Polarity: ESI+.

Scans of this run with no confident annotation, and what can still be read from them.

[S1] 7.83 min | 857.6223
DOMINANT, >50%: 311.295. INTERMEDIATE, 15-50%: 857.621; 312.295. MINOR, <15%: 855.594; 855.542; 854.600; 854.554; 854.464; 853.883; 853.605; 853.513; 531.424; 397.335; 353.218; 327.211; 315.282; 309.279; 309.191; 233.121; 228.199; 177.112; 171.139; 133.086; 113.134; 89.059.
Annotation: Tentative composition C44H89O15+. A better scan would help confirm this.
Fragment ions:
  133.086 = C6H13O3+
  311.295 = C20H39O2+
  857.621 = precursor
Possible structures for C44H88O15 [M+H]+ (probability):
  CCCCCCCCCCCCCCCCCC(=O)OCCOCCOCCOCCOCCOCCOCCOCCOCCOCCOCCOCCOCCO (in silico) 0.12
  not listed 0.88

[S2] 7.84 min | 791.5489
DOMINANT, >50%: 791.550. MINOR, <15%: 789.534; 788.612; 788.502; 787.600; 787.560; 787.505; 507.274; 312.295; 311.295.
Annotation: The ion is C40H80NaO13+. This ion alone may not settle the call.

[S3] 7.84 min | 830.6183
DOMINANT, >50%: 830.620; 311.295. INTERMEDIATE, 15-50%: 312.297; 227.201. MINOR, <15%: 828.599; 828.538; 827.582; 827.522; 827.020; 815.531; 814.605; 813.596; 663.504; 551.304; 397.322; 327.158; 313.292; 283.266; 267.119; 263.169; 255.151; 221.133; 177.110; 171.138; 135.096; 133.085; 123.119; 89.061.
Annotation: Likely formula C42H84O14 ([M+NH4]+, ion C42H88NO14+).
Fragment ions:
  133.085 = C6H13O3+
  227.201 = C14H27O2+
  311.295 = C20H39O2+
  830.620 = precursor
Possible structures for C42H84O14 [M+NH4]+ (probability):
  CCCCCCCCCCCCCCCCCC(=O)OCCOCCOCCOCCOCCOCCOCCOCCOCCOCCOCCOCCO 0.53
  CCCCCCCCC(CCCCCCCC)C(=O)OCCOCCOCCOCCOCCOCCOCCOCCOCCOCCOCCOCCO 0.05
  not listed 0.42

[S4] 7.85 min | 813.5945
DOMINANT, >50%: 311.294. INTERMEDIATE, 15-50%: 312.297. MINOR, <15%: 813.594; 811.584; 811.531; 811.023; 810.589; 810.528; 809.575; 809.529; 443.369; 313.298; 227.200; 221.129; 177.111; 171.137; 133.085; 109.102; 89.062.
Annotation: Tentatively CCCCCCCCCCCCCCCCCC(=O)OCCOCCOCCOCCOCCOCCOCCOCCOCCOCCOCCOCCO or a related isomer (C42H84O14, [M+H]+). A better scan would help confirm this.
Fragment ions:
  133.085 = C6H13O3+
  171.137 = C10H19O2+
  227.200 = C14H27O2+
  311.294 = C20H39O2+
  813.594 = precursor
Possible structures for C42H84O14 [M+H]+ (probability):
  CCCCCCCCCCCCCCCCCC(=O)OCCOCCOCCOCCOCCOCCOCCOCCOCCOCCOCCOCCO 0.54
  CCCCCCCCC(CCCCCCCC)C(=O)OCCOCCOCCOCCOCCOCCOCCOCCOCCOCCOCCOCCO 0.03
  not listed 0.43

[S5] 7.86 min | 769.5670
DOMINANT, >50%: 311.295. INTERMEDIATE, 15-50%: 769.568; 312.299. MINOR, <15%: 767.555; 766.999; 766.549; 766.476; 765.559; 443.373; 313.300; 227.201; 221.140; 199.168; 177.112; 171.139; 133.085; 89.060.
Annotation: Likely formula C40H80O13 ([M+H]+, ion C40H81O13+). A better scan would help confirm this.
Fragment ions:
  89.060 = C4H9O2+
  133.085 = C6H13O3+
  227.201 = C14H27O2+
  311.295 = C20H39O2+
  769.568 = precursor
Possible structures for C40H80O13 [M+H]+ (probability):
  CCCCCCCCCCCCCCCCCC(=O)OCCOCCOCCOCCOCCOCCOCCOCCOCCOCCOCCO 0.38
  not listed 0.62

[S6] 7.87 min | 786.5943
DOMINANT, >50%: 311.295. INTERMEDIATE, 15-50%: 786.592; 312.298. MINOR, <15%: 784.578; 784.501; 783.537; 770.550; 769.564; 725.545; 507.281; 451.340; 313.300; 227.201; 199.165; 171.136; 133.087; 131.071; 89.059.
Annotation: Tentative composition C40H84NO13+. This ion alone may not settle the call.
Fragment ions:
  89.059 = C4H9O2+
  227.201 = C14H27O2+
  311.295 = C20H39O2+
  769.564 = C40H81O13+
  786.592 = precursor

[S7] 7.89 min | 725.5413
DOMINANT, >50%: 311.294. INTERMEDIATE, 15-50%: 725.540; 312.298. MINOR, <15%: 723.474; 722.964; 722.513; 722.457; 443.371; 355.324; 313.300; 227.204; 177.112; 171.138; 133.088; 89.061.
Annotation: Tentative composition C38H77O12+. This ion alone may not settle the call.
Fragment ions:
  311.294 = C20H39O2+
  725.540 = precursor

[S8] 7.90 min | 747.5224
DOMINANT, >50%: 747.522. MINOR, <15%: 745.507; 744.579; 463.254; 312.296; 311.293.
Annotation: Tentative composition C38H76NaO12+.

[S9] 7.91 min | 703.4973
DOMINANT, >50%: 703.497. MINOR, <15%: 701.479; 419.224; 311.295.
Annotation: Tentative composition C36H72NaO11+.

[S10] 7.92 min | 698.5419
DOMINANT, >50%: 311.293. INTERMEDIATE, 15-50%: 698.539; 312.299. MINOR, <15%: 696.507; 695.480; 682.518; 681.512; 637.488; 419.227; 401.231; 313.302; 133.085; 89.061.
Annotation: Tentative composition C36H76NO11+. This ion alone may not settle the call.
Fragment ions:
  311.293 = C20H39O2+
  681.512 = C36H73O11+
  698.539 = precursor

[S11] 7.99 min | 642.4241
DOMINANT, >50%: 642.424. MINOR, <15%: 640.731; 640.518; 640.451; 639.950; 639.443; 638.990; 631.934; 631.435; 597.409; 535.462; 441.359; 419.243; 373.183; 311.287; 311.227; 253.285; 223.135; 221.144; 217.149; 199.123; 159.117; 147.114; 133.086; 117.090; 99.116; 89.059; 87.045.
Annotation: Fragments with one fitting formula: 133.086 C6H13O3+, 89.059 C4H9O2+. Formula: undetermined. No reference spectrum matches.

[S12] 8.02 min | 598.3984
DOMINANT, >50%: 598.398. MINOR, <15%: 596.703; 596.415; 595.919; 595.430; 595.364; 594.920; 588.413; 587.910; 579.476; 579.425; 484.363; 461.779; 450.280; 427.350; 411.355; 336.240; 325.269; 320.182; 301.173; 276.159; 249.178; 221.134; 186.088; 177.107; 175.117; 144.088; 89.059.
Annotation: Fragments with one fitting formula: 89.059 C4H9O2+. Formula: undetermined. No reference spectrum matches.

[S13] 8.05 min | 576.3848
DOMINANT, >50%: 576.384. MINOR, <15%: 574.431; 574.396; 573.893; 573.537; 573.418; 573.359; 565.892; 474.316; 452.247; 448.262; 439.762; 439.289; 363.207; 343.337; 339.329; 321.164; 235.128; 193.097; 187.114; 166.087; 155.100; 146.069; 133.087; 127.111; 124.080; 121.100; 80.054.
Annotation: Fragments with one fitting formula: 127.111 C8H15O+. Formula: undetermined. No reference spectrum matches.

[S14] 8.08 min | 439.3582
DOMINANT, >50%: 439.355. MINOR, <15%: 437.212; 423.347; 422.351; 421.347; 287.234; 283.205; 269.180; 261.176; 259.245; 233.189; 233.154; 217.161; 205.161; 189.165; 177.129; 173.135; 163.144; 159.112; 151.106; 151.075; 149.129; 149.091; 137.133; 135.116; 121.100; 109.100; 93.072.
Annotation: The ion is C30H47O2+. A better scan would help confirm this.

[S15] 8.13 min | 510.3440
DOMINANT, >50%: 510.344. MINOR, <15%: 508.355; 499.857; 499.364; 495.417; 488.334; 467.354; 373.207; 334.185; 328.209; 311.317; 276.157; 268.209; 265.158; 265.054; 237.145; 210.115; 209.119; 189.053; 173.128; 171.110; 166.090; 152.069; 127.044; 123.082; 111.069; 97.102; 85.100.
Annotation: Tentative composition C28H48NO7+. A better scan would help confirm this.

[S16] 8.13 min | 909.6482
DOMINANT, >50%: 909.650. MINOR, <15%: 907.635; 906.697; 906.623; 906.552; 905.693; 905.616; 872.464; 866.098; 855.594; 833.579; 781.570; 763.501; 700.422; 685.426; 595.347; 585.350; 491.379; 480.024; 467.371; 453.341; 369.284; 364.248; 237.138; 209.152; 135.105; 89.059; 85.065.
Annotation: Tentative composition C46H94NaO15+. This ion alone may not settle the call.

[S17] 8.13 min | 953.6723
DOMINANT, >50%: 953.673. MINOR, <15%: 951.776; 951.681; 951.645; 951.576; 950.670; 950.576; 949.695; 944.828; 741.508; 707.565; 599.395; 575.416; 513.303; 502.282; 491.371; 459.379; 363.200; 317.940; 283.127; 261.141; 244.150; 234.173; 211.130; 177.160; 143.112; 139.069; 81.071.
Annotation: Tentative composition C48H98NaO16+. This ion alone may not settle the call.

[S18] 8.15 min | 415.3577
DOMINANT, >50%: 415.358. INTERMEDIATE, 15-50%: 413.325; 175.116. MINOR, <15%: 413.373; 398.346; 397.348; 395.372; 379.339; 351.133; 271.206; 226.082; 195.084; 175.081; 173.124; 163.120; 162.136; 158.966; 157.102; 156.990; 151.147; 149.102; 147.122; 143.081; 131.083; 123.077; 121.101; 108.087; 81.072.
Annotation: Tentative composition C28H47O2+. A better scan would help confirm this.

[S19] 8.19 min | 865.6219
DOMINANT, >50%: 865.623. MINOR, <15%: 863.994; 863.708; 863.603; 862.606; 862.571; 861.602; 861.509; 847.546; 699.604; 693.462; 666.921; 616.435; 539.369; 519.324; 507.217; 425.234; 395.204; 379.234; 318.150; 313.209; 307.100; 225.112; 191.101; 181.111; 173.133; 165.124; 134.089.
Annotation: Tentative composition C44H90NaO14+. This ion alone may not settle the call.
